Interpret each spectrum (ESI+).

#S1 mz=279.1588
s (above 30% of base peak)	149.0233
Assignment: Ion C16H23O4+, likely [M+H]+ of C16H22O4; structure open. Class: Benzene and substituted derivatives. Confidence 0.90. Eluted at 692 s.
Candidates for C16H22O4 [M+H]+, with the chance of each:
  Dibutyl phthalate, CCCCOC(=O)c1ccccc1C(=O)OCCCC (0.30)
  Diisobutyl phthalate, CC(C)COC(=O)c1ccccc1C(=O)OCC(C)C (0.08)
  MEHP, CCCCC(CC)COC(=O)c1ccccc1C(=O)O (0.05)
  Octyl hydrogen phthalate, CCCCCCCCOC(=O)c1ccccc1C(=O)O (0.05)
  not listed (0.52)
Peak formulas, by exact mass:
  149.0233 C8H5O3+

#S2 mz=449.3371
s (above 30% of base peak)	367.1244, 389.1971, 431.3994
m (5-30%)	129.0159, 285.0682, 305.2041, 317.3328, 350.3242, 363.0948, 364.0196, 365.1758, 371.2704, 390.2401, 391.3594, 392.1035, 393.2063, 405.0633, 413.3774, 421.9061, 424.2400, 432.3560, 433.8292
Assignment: Best ion formula, uncertain: C26H45N2O4+. A better scan would help confirm this. Some main peaks are unassigned, so the spectrum may be mixed. Eluted at 693 s.

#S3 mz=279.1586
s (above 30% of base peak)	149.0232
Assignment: Ion C16H23O4+, likely [M+H]+ of C16H22O4; structure open. Class: Benzene and substituted derivatives. Confidence 0.86. Eluted at 627 s.
Candidates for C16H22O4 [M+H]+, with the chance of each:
  Dibutyl phthalate, CCCCOC(=O)c1ccccc1C(=O)OCCCC (0.30)
  Octyl hydrogen phthalate, CCCCCCCCOC(=O)c1ccccc1C(=O)O (0.05)
  Diisobutyl phthalate, CC(C)COC(=O)c1ccccc1C(=O)OCC(C)C (0.05)
  not listed (0.60)
Peak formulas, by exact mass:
  149.0232 C8H5O3+

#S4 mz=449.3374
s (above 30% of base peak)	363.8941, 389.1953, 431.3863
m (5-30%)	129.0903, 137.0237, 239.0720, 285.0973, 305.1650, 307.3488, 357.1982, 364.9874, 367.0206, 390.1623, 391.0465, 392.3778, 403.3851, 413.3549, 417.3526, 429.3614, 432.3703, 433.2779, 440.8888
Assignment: Best ion formula, uncertain: C26H45N2O4+. A better scan would help confirm this. Some main peaks are unassigned, so the spectrum may be mixed. Eluted at 705 s.

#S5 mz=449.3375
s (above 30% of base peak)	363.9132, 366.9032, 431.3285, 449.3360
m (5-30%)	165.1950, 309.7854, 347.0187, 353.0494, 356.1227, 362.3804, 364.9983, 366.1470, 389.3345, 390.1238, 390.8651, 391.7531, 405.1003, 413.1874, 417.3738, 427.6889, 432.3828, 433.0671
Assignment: Best ion formula, uncertain: C26H45N2O4+. A better scan would help confirm this. Some main peaks are unassigned, so the spectrum may be mixed. Eluted at 717 s.

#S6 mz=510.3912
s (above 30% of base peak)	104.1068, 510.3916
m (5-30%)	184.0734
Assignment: Likely the lipid LPC O-18:0 (C26H56NO6P, [M+H]+). Confidence 0.76. Eluted at 608 s.
Peak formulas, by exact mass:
  510.3916 C26H57NO6P+ precursor
  184.0734 C5H15NO4P+
  104.1068 C5H14NO+

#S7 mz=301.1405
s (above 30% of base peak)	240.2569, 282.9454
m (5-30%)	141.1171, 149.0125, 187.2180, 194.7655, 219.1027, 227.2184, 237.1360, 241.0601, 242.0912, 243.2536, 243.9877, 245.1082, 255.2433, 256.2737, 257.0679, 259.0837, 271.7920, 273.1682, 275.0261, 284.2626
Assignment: Best ion formula, uncertain: C16H22NaO4+. A better scan would help confirm this. Some main peaks are unassigned, so the spectrum may be mixed. Eluted at 615 s.

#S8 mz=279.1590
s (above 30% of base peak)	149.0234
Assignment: Ion C16H23O4+, likely [M+H]+ of C16H22O4; structure open. Class: Benzene and substituted derivatives. Confidence 0.77. Eluted at 716 s.
Candidates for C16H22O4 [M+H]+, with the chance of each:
  Dibutyl phthalate, CCCCOC(=O)c1ccccc1C(=O)OCCCC (0.27)
  Diisobutyl phthalate, CC(C)COC(=O)c1ccccc1C(=O)OCC(C)C (0.07)
  Octyl hydrogen phthalate, CCCCCCCCOC(=O)c1ccccc1C(=O)O (0.05)
  not listed (0.61)
Peak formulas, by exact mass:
  149.0234 C8H5O3+

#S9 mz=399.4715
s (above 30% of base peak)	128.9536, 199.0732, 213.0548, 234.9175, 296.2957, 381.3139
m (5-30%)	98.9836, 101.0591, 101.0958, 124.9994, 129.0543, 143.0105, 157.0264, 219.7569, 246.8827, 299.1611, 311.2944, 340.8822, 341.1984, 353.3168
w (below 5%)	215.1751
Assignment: Low-mass fragments fit 129.0543 C6H9O3+, 101.0958 C6H13O+. No confident formula. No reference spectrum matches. Eluted at 658 s.

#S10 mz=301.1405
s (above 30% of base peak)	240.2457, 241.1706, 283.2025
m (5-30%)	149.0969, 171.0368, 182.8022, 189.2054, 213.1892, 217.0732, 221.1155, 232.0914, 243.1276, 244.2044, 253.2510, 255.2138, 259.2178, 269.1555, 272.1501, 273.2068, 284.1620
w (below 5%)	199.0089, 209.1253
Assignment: Composition C16H22NaO4+; not identified further. Another ion of the same compound would help confirm this. Some main peaks are unassigned, so the spectrum may be mixed. Eluted at 691 s.

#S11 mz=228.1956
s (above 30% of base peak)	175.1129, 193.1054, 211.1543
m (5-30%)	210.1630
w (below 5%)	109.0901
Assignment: Best ion formula, uncertain: C13H26NO2+. Some main peaks are unassigned, so the spectrum may be mixed. Eluted at 635 s.

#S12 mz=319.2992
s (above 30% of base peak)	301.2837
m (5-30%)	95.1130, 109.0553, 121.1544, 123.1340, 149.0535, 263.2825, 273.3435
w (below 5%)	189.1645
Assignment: Composition C22H39O+; not identified further. A better scan would help confirm this. Some main peaks are unassigned, so the spectrum may be mixed. Eluted at 733 s.

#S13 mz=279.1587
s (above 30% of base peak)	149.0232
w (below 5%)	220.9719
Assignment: Ion C16H23O4+, likely [M+H]+ of C16H22O4; structure open. Class: Benzene and substituted derivatives. Confidence 0.78. Eluted at 618 s.
Candidates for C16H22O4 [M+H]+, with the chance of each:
  Dibutyl phthalate, CCCCOC(=O)c1ccccc1C(=O)OCCCC (0.27)
  Diisobutyl phthalate, CC(C)COC(=O)c1ccccc1C(=O)OCC(C)C (0.08)
  Octyl hydrogen phthalate, CCCCCCCCOC(=O)c1ccccc1C(=O)O (0.07)
  not listed (0.58)
Peak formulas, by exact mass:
  149.0232 C8H5O3+

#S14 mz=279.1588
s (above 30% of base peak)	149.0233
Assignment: Ion C16H23O4+, likely [M+H]+ of C16H22O4; structure open. Class: Benzene and substituted derivatives. Confidence 0.77. Eluted at 639 s.
Candidates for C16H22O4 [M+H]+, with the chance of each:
  Dibutyl phthalate, CCCCOC(=O)c1ccccc1C(=O)OCCCC (0.27)
  Diisobutyl phthalate, CC(C)COC(=O)c1ccccc1C(=O)OCC(C)C (0.08)
  Octyl hydrogen phthalate, CCCCCCCCOC(=O)c1ccccc1C(=O)O (0.07)
  not listed (0.58)
Peak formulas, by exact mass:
  149.0233 C8H5O3+

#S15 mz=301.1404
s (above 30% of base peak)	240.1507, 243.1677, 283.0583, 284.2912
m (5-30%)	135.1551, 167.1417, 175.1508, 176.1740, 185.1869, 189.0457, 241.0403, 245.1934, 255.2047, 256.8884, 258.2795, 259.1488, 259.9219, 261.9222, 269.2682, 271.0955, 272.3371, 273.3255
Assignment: Best ion formula, uncertain: C16H22NaO4+. A better scan would help confirm this. Some main peaks are unassigned, so the spectrum may be mixed. Eluted at 662 s.

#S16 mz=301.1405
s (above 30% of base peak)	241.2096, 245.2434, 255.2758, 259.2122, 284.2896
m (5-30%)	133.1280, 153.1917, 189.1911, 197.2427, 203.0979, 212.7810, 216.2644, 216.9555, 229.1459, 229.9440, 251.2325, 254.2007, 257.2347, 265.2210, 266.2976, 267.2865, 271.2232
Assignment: Best ion formula, uncertain: C16H22NaO4+. A better scan would help confirm this. Eluted at 651 s.

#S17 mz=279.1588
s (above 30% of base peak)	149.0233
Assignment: Ion C16H23O4+, likely [M+H]+ of C16H22O4; structure open. Class: Benzene and substituted derivatives. Confidence 0.96. Eluted at 725 s.
Candidates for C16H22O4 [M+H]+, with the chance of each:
  Dibutyl phthalate, CCCCOC(=O)c1ccccc1C(=O)OCCCC (0.30)
  Diisobutyl phthalate, CC(C)COC(=O)c1ccccc1C(=O)OCC(C)C (0.11)
  MEHP, CCCCC(CC)COC(=O)c1ccccc1C(=O)O (0.08)
  Octyl hydrogen phthalate, CCCCCCCCOC(=O)c1ccccc1C(=O)O (0.05)
  not listed (0.46)
Peak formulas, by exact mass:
  149.0233 C8H5O3+

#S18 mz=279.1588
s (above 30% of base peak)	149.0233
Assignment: Ion C16H23O4+, likely [M+H]+ of C16H22O4; structure open. Class: Benzene and substituted derivatives. Confidence 0.77. Eluted at 681 s.
Candidates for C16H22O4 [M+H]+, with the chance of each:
  Diisobutyl phthalate, CC(C)COC(=O)c1ccccc1C(=O)OCC(C)C (0.27)
  Dibutyl phthalate, CCCCOC(=O)c1ccccc1C(=O)OCCCC (0.09)
  Octyl hydrogen phthalate, CCCCCCCCOC(=O)c1ccccc1C(=O)O (0.07)
  not listed (0.57)
Peak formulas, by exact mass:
  149.0233 C8H5O3+

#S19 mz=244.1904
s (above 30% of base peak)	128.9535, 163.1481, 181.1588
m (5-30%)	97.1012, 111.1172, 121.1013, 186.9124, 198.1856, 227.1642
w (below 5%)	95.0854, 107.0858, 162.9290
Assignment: Composition C13H26NO3+; not identified further. Confidence 1.00. Eluted at 637 s.
Peak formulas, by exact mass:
  227.1642 C13H23O3+ loss of NH3
  198.1856 C12H24NO+ loss of CH2O2
  181.1588 C12H21O+ loss of CH5NO2
  163.1481 C12H19+ loss of CH7NO3
  121.1013 C9H13+
  111.1172 C8H15+
  107.0858 C8H11+
  97.1012 C7H13+
  95.0854 C7H11+

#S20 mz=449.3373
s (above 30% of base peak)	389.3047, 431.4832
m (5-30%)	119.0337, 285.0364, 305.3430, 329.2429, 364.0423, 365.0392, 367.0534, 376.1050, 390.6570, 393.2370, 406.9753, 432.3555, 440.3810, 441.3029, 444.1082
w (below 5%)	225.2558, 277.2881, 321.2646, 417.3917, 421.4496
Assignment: Best ion formula, uncertain: C26H45N2O4+. A better scan would help confirm this. Eluted at 673 s.

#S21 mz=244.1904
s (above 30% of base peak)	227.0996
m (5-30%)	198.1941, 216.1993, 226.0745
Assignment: Composition C13H26NO3+; not identified further. A better scan would help confirm this. Some main peaks are unassigned, so the spectrum may be mixed. Eluted at 638 s.

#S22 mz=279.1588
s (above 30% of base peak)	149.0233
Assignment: Ion C16H23O4+, likely [M+H]+ of C16H22O4; structure open. Class: Benzene and substituted derivatives. Confidence 0.87. Eluted at 660 s.
Candidates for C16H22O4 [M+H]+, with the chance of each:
  Dibutyl phthalate, CCCCOC(=O)c1ccccc1C(=O)OCCCC (0.29)
  Diisobutyl phthalate, CC(C)COC(=O)c1ccccc1C(=O)OCC(C)C (0.08)
  Octyl hydrogen phthalate, CCCCCCCCOC(=O)c1ccccc1C(=O)O (0.07)
  2-Methyl butyl propyl phthalate, CCCOC(=O)c1ccccc1C(=O)OCC(C)CC (0.04)
  not listed (0.52)
Peak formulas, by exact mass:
  149.0233 C8H5O3+

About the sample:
Sample origin: Homo sapiens
Mass spectrometer: LTQ Velos ETD
Material: blood plasma
Clinical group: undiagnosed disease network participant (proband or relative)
Method: LC-MS/MS lipidomics positive mode
Study: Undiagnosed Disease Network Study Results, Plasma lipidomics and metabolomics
